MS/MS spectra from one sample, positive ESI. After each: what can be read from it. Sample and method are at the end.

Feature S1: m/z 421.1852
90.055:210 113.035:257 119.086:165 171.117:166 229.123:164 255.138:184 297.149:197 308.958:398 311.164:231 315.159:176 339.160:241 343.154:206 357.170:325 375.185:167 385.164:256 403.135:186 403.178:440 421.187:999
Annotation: Likely formula C22H28O8 ([M+H]+, ion C22H29O8+). Retention 6.1 min.
Annotated peaks: 119.086: C9H11+ | 171.117: C13H15+ | 229.123: C15H17O2+ | 255.138: C17H19O2+ | 297.149: C19H21O3+ | 311.164: C20H23O3+ | 315.159: C19H23O4+ | 339.160: C21H23O4+ loss of CH6O4 | 343.154: C20H23O5+ loss of C2H6O3 | 357.170: C21H25O5+ loss of CH2O2 + H2O | 385.164: C22H25O6+ loss of 2 H2O | 421.187: C22H29O8+ (precursor)

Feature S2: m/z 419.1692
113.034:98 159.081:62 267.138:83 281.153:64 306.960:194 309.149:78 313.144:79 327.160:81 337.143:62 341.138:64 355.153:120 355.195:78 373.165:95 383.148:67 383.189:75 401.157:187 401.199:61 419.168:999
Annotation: Reads as metal adduct ion. Retention 6.1 min.

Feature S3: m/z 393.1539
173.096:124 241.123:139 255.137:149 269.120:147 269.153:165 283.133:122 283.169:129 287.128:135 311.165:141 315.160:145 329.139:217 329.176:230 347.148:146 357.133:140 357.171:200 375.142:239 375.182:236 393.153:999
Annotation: Likely formula C20H24O8 ([M+H]+, ion C20H25O8+). Retention 6.1 min.
Annotated peaks: 173.096: C12H13O+ | 241.123: C16H17O2+ | 255.137: C17H19O2+ | 283.133: C18H19O3+ | 287.128: C17H19O4+ | 315.160: C19H23O4+ loss of CH2O4 | 329.139: C19H21O5+ loss of CH2O2 + H2O | 347.148: C19H23O6+ loss of CH2O2 | 357.133: C20H21O6+ loss of 2 H2O | 393.153: C20H25O8+ (precursor)

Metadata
Source given for the study: environmental samples
Acquired on: Q Exactive
Study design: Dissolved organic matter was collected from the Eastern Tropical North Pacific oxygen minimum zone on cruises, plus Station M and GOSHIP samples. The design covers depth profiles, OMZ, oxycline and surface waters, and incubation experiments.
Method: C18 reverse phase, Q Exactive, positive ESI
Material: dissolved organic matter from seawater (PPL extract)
Extract: solid phase extraction (PPL), methanol
Dataset: Lab ETNP 2017 and 2018
Repository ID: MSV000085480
